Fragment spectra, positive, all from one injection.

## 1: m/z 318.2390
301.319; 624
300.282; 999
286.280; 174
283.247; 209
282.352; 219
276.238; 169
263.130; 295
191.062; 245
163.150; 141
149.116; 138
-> Ion formula C18H33NNaO2+; adduct and structure open. This ion alone may not settle the call. Much of the strong signal is not assigned to this ion. tR 1324 s.

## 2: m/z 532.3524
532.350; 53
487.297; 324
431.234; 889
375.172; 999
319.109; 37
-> Losses from the precursor: C2H7N to 487.297. Formula candidates: C31H51NO4P+ (100% of fragment height). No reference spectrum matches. tR 707 s.

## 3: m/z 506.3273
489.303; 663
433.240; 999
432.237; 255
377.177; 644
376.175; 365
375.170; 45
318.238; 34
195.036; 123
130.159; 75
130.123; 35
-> Losses from the precursor: NH3 to 489.303. By mass alone: 130.159 C8H20N+. Formula: undetermined. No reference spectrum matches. tR 480 s.

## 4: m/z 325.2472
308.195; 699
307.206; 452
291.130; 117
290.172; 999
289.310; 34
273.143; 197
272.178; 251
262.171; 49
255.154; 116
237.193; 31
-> Ion formula probably C18H33N2O3+. A better scan would help confirm this. Much of the strong signal is not assigned to this ion. tR 320 s.

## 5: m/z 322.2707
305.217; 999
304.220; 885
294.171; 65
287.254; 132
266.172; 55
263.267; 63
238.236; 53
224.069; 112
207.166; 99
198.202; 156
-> Ion formula probably C20H36NO2+. A better scan would help confirm this. tR 894 s.

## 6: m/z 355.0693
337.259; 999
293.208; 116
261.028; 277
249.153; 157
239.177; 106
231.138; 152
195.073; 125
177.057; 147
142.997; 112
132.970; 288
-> Likely siloxane background ion. A better scan would help confirm this. Confidence 0.93. tR 229 s.

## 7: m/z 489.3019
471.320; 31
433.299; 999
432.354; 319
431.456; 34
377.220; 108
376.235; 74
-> Ion formula probably C29H44O4P+. The selected precursor is its M+2 isotope peak. tR 342 s.

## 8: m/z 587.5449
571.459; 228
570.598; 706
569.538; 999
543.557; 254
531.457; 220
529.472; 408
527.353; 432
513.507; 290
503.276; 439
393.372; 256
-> Losses from the precursor: H2O to 569.538, CO2 to 543.557. Formula: undetermined. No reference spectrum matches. tR 1784 s.

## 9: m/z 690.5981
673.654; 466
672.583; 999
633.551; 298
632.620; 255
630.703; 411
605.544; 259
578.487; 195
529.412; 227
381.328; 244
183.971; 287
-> Ion formula probably C43H80NO5+. tR 1865 s.

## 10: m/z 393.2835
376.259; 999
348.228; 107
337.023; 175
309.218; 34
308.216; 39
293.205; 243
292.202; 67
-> Losses from the precursor: NH3 to 376.259, C2H7N to 348.228. Formula candidates: C21H37N4O3+ (56% of fragment height). If right, neutral C21H36N4O3, [M+H]+. Under C21H37N4O3+: peaks explained: 376.259 C21H34N3O3+, 348.228 C19H30N3O3+, 292.202 C16H26N3O2+. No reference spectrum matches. tR 377 s.

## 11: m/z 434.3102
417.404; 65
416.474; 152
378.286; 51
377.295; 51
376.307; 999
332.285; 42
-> Formula candidates: C22H44NO7+ (34% of fragment height). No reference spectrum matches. tR 507 s.

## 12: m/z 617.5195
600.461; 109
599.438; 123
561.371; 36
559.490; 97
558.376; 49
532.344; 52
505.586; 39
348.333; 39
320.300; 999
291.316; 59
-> Ion formula probably C36H70N2NaO4+. This ion alone may not settle the call. Much of the strong signal is not assigned to this ion. tR 988 s.

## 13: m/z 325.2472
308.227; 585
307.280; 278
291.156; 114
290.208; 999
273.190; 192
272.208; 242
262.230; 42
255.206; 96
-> Ion formula probably C18H33N2O3+. tR 194 s.

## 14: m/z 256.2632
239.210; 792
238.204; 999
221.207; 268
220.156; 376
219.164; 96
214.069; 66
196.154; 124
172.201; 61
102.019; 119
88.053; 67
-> Ion formula probably C16H34NO+. A better scan would help confirm this. Much of the strong signal is not assigned to this ion. tR 1921 s.

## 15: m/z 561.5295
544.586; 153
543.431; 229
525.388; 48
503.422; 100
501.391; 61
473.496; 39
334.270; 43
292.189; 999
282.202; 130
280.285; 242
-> Ion formula probably C34H70N2NaO2+. This ion alone may not settle the call. tR 1597 s.

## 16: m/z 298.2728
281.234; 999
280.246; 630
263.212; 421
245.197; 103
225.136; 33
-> Ion formula C18H36NO2+; adduct and structure open. A better scan would help confirm this. Much of the strong signal is not assigned to this ion. tR 652 s.

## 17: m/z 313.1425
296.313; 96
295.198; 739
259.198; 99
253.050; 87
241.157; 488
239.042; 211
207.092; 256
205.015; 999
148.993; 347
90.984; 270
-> Ion formula probably C19H21O4+. A better scan would help confirm this. Much of the strong signal is not assigned to this ion. tR 795 s.

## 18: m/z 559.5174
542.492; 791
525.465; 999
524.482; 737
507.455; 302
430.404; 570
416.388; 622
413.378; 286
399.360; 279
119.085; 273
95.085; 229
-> Ion formula probably C36H67N2O2+. This ion alone may not settle the call. Confidence 0.80. tR 777 s.
Peaks:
m/z 542.492 C36H64NO2+
m/z 524.482 C36H62NO+
m/z 430.404 C29H52NO+
m/z 416.388 C28H50NO+
m/z 413.378 C29H49O+
m/z 399.360 C28H47O+
m/z 119.085 C9H11+
m/z 95.085 C7H11+

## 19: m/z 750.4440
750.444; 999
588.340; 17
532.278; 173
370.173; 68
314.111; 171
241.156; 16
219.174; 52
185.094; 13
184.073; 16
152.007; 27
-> Ion C44H61N3NaO6+, likely [M+Na]+ of C44H61N3O6; structure open. Confidence 0.86. tR 1921 s.
Peaks:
m/z 750.444 precursor
m/z 370.173 C18H25N3NaO4+
m/z 314.111 C14H17N3NaO4+
m/z 241.156 C15H22NaO+
m/z 219.174 C15H23O+
m/z 185.094 C11H14NaO+
m/z 184.073 C10H11NNaO+
m/z 152.007 C3H3N3NaO3+
Chance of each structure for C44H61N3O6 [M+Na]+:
CC(C)(C)c1cc(Cn2c(=O)n(Cc3cc(C(C)(C)C)c(O)c(C(C)(C)C)c3)c(=O)n(Cc3cc(C(C)(C)C)c(O)c(C(C)(C)C)c3)c2=O)ccc1O, p=24%
CCCCc1cc(O)ccc1Cn1c(=O)n(Cc2cc(CCCC)c(O)c(CCCC)c2)c(=O)n(Cc2cc(CCCC)c(O)c(CCCC)c2)c1=O, p=3%
none of these, p=73%

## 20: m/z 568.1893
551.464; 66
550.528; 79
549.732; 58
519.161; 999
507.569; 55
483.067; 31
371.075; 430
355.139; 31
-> Formula candidates: C28H30N3O10+ (47% of fragment height). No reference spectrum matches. tR 2013 s.

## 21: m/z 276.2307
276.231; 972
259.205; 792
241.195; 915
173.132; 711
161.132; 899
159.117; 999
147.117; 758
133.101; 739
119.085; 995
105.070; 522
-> Ion C18H30NO+, likely [M+H]+ of C18H29NO; structure open. Confidence 0.87. tR 909 s.
Peaks:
m/z 276.231 precursor
m/z 259.205 C18H27O+
m/z 241.195 C18H25+
m/z 173.132 C13H17+
m/z 161.132 C12H17+
m/z 159.117 C12H15+
m/z 147.117 C11H15+
m/z 133.101 C10H13+
m/z 119.085 C9H11+
m/z 105.070 C8H9+

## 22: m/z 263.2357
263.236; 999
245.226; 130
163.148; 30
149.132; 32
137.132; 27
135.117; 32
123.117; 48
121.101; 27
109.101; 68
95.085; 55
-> Probably FA 18:2, C18H32O2, as [M+H-H2O]+. Confidence 0.71. tR 1662 s.
Peaks:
m/z 263.236 precursor
m/z 245.226 C18H29+
m/z 163.148 C12H19+
m/z 149.132 C11H17+
m/z 137.132 C10H17+
m/z 135.117 C10H15+
m/z 123.117 C9H15+
m/z 121.101 C9H13+
m/z 109.101 C8H13+
m/z 95.085 C7H11+

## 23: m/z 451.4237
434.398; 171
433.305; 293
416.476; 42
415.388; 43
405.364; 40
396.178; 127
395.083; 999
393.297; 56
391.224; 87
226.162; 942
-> Ion formula probably C28H55N2O2+. This ion alone may not settle the call. Much of the strong signal is not assigned to this ion. tR 932 s.

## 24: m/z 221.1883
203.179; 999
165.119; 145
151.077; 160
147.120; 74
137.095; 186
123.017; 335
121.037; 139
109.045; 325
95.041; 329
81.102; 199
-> Ion formula probably C15H25O+. Much of the strong signal is not assigned to this ion. tR 1311 s.

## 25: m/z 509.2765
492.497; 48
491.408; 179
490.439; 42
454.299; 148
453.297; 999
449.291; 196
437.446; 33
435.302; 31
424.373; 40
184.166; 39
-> Ion formula C29H43NaO4P+; adduct and structure open. This ion alone may not settle the call. tR 685 s.

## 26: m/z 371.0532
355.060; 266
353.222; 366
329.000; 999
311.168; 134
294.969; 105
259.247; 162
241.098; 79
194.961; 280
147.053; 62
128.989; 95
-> Likely metal adduct ion. A better scan would help confirm this. Confidence 0.76. tR 2527 s.

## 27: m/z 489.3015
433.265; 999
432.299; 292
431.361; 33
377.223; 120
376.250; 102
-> Ion C29H44O4P+, likely [M+H]+ of C29H43O4P; structure open. The selected precursor is its M+2 isotope peak. Confidence 0.80. tR 475 s.

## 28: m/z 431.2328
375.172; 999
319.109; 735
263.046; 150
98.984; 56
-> Losses from the precursor: C4H8 to 375.172. Formula candidates: C25H36O4P+ (92% of fragment height). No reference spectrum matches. tR 371 s.

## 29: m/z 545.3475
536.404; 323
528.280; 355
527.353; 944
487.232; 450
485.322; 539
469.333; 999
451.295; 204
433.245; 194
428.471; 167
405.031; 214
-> Ion formula probably C31H50N2O4P+. This ion alone may not settle the call. tR 609 s.

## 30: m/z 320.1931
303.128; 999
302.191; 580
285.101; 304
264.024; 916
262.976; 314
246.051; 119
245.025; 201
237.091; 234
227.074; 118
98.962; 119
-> Formula: undetermined. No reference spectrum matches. tR 323 s.

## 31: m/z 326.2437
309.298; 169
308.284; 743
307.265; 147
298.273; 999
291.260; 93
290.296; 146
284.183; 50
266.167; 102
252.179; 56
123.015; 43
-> Ion formula probably C20H33NNaO+. This ion alone may not settle the call. Much of the strong signal is not assigned to this ion. tR 1350 s.

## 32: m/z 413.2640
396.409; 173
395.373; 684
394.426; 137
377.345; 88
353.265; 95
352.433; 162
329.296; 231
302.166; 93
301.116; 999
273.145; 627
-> Ion formula probably C24H38NaO4+. A better scan would help confirm this. tR 2044 s.

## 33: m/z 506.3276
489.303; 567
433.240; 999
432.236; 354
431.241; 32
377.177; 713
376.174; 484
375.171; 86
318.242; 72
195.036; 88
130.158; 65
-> Losses from the precursor: NH3 to 489.303. Formula candidates: C29H48NO4S+ (54% of fragment height). Under C29H48NO4S+: fragment formulas: 489.303 C29H45O4S+, 433.240 C25H37O4S+, 377.177 C21H29O4S+, 318.242 C20H32NO2+, 130.158 C8H20N+. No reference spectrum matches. tR 404 s.

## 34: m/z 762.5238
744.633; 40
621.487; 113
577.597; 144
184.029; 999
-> Ion formula probably C40H77NO10P+. Likely class: Glycerophospholipids. Confidence 0.80. tR 2246 s.
Peaks:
m/z 621.487 C34H70O7P+
m/z 184.029 C8H9O3P+•

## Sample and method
Organism or sample type: Homo sapiens
Mass spectrometer: LTQ Orbitrap Velos
Preparation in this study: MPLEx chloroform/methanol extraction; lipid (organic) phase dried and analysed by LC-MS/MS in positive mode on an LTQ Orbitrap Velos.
This injection: material: Calu-3 2B4 cells; time: 7 hours; method: lipidomics, positive mode; treatment: MERS-CoV delta35 mutant infection
Study: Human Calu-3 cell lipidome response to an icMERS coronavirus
